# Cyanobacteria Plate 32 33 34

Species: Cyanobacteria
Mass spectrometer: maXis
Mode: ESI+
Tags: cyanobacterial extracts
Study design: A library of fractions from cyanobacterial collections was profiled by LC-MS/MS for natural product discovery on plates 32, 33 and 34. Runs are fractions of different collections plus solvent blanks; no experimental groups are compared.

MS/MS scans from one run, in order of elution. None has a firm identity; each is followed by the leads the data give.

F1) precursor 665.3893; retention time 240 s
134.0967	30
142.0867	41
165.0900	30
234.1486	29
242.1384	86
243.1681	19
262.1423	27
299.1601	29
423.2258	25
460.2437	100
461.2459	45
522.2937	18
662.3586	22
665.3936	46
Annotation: By mass alone: 142.0867 C7H12NO2+, 134.0967 C9H12N+. No confident formula. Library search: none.

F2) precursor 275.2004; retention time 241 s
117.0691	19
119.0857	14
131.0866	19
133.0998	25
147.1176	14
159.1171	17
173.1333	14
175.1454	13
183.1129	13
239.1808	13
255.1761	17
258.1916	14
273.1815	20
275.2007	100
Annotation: Composition C18H27O2+; not identified further.

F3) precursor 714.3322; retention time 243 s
140.1070	2	C8H14NO+
164.1037	2
168.1026	2	C9H14NO2+
182.0783	2
267.0573	1
388.1441	1
482.2627	5
483.2653	1
555.2408	14
556.2426	4
557.2449	1
573.2513	1
629.3304	1
714.3325	100	C37H49N5NaO6S+ precursor
Annotation: Likely formula C37H49N5O6S ([M+Na]+, ion C37H49N5NaO6S+).
